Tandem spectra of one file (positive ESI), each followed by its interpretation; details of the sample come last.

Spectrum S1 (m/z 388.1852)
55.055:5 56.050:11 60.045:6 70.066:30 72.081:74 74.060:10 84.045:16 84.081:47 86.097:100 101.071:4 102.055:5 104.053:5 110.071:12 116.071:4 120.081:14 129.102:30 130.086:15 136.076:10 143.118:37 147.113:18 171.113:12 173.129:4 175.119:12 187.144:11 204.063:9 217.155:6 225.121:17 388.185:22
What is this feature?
Low-mass fragments fit 147.113 C6H15N2O2+, 136.076 C8H10NO+, 130.086 C6H12NO2+, 120.081 C8H10N+, 86.097 C5H12N+, 84.081 C5H10N+, 84.045 C4H6NO+, 74.060 C3H8NO+, 72.081 C4H10N+, 70.066 C4H8N+, 60.045 C2H6NO+, 56.050 C3H6N+. Eluted at 2.2 min.

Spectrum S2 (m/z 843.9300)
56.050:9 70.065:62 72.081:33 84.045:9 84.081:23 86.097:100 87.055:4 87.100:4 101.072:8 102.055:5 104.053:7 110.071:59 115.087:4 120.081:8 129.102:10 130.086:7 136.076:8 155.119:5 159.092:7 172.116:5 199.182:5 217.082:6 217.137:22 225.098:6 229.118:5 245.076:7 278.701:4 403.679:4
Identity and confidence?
Low-mass fragments fit 159.092 C10H11N2+, 120.081 C8H10N+, 110.071 C5H8N3+, 102.055 C4H8NO2+, 101.072 C4H9N2O+, 86.097 C5H12N+, 84.081 C5H10N+, 84.045 C4H6NO+, 72.081 C4H10N+, 70.065 C4H8N+, 56.050 C3H6N+. Eluted at 3.4 min.

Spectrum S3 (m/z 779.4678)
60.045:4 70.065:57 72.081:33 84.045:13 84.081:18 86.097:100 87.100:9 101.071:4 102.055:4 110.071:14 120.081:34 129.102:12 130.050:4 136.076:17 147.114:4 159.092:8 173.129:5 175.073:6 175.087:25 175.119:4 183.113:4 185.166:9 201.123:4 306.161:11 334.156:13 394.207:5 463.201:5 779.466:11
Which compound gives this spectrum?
Low-mass fragments fit 159.092 C10H11N2+, 136.076 C8H10NO+, 120.081 C8H10N+, 110.071 C5H8N3+, 86.097 C5H12N+, 84.081 C5H10N+, 84.045 C4H6NO+, 72.081 C4H10N+, 70.065 C4H8N+. Eluted at 3.5 min.

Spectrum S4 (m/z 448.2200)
59.945:5 69.070:5[C5H9+] 70.065:38[C4H8N+] 72.081:29[C4H10N+] 84.081:7[C5H10N+] 86.097:100[C5H12N+] 95.086:5[C7H11+] 100.114:6 101.071:6[C4H9N2O+] 102.056:7[C4H8NO2+] 104.053:6 110.071:9[C5H8N3+] 120.081:38[C8H10N+] 129.103:7[C6H13N2O+] 142.063:22[C8H9NNa+] 143.118:6[C7H15N2O+] 188.069:37[C9H11NNaO2+] 301.153:37[C15H22N2NaO3+] 307.870:6 396.141:6 402.423:7 421.147:8 448.223:48[C24H31N3NaO4+ (precursor)]
Identity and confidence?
Tentative composition C24H31N3NaO4+. Confidence 0.70. Eluted at 3.6 min.
Structure candidates for C24H31N3O4 [M+Na]+, most likely first: Leu-Phe-Phe, CC(C)CC(N)C(=O)NC(Cc1ccccc1)C(=O)NC(Cc1ccccc1)C(=O)O, p=0.23 | Ile-Phe-Phe, CCC(C)C(N)C(=O)NC(Cc1ccccc1)C(=O)NC(Cc1ccccc1)C(=O)O, p=0.03 | something else, p=0.74

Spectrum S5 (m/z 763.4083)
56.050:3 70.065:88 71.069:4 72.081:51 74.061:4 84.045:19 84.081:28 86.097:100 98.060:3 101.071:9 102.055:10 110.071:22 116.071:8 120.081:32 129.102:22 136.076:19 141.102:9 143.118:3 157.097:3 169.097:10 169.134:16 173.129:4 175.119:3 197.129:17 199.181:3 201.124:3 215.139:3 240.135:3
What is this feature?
Low-mass fragments fit 169.134 C9H17N2O+, 136.076 C8H10NO+, 129.102 C6H13N2O+, 120.081 C8H10N+, 116.071 C5H10NO2+, 102.055 C4H8NO2+, 101.071 C4H9N2O+, 86.097 C5H12N+, 84.081 C5H10N+, 84.045 C4H6NO+, 72.081 C4H10N+, 70.065 C4H8N+. Eluted at 3.6 min.

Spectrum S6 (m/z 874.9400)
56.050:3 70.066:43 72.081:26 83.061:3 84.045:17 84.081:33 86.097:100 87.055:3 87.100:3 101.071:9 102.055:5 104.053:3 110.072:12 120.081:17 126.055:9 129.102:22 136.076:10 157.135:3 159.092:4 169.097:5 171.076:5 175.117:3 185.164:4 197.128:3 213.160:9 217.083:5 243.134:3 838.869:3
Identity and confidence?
Low-mass fragments fit 120.081 C8H10N+, 101.071 C4H9N2O+, 86.097 C5H12N+, 84.081 C5H10N+, 84.045 C4H6NO+, 72.081 C4H10N+, 70.066 C4H8N+. Eluted at 3.8 min.

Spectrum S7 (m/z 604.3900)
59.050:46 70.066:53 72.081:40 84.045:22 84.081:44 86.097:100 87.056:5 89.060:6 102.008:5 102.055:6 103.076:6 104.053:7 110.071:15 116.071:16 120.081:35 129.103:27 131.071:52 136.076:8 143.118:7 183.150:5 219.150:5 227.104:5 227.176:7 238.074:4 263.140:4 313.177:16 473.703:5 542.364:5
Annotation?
Low-mass fragments fit 136.076 C8H10NO+, 131.071 C6H11O3+, 129.103 C6H13N2O+, 120.081 C8H10N+, 116.071 C5H10NO2+, 103.076 C5H11O2+, 102.055 C4H8NO2+, 89.060 C4H9O2+, 87.056 C3H7N2O+, 86.097 C5H12N+, 84.081 C5H10N+, 84.045 C4H6NO+, 72.081 C4H10N+, 70.066 C4H8N+, 59.050 C3H7O+. Eluted at 4.0 min.

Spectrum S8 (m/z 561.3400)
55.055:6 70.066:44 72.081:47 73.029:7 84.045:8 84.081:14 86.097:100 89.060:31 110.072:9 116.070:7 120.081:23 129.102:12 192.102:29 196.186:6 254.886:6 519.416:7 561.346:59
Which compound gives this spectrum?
[M+Na]+ of C29H48N2O7; a weak lead is Gln-CA, CC(CCC(=O)NC(CCC(N)=O)C(=O)O)C1CCC2C3C(O)CC4CC(O)CCC4(C)C3CC(O)C12C or something close to it. The selected precursor is its M+2 isotope peak. Confidence 0.63. Eluted at 4.0 min.

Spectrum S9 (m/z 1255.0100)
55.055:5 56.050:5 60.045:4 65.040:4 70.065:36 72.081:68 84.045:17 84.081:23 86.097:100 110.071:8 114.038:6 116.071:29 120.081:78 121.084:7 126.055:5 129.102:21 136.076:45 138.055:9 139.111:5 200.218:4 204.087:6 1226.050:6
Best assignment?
Low-mass fragments fit 136.076 C8H10NO+, 126.055 C6H8NO2+, 120.081 C8H10N+, 116.071 C5H10NO2+, 110.071 C5H8N3+, 86.097 C5H12N+, 84.081 C5H10N+, 84.045 C4H6NO+, 72.081 C4H10N+, 70.065 C4H8N+, 56.050 C3H6N+, 55.055 C4H7+. Eluted at 5.1 min.

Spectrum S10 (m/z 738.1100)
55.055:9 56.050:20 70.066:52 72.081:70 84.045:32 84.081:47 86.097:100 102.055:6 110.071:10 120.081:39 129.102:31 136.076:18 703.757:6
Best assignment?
Low-mass fragments fit 120.081 C8H10N+, 110.071 C5H8N3+, 102.055 C4H8NO2+, 86.097 C5H12N+, 84.081 C5H10N+, 84.045 C4H6NO+, 72.081 C4H10N+, 70.066 C4H8N+, 56.050 C3H6N+, 55.055 C4H7+. Eluted at 5.2 min.

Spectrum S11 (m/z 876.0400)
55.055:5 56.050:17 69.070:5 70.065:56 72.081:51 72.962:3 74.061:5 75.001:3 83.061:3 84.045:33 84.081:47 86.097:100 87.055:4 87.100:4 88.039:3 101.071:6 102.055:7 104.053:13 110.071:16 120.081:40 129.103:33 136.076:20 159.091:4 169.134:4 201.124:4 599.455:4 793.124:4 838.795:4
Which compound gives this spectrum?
Low-mass fragments fit 136.076 C8H10NO+, 129.103 C6H13N2O+, 120.081 C8H10N+, 110.071 C5H8N3+, 102.055 C4H8NO2+, 101.071 C4H9N2O+, 86.097 C5H12N+, 84.081 C5H10N+, 84.045 C4H6NO+, 74.061 C3H8NO+, 72.081 C4H10N+, 70.065 C4H8N+, 69.070 C5H9+, 56.050 C3H6N+, 55.055 C4H7+. Eluted at 5.3 min.

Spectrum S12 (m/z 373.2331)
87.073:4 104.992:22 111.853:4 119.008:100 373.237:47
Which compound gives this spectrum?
Tentative composition C21H34NaO4+. This ion alone may not settle the call. Some main peaks are unassigned, so the spectrum may be mixed. Eluted at 8.2 min.

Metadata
Organism: Mus musculus
Instrument: Q Exactive
Study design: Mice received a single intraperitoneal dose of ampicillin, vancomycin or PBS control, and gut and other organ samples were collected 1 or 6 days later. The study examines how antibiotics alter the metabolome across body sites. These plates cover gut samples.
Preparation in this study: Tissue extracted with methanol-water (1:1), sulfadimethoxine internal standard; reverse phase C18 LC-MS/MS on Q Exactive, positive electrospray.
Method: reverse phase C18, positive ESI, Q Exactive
Material: caecum
Extract: methanol-water (1:1)
Project: ABX 3D Mouse Plates 1-16
Repository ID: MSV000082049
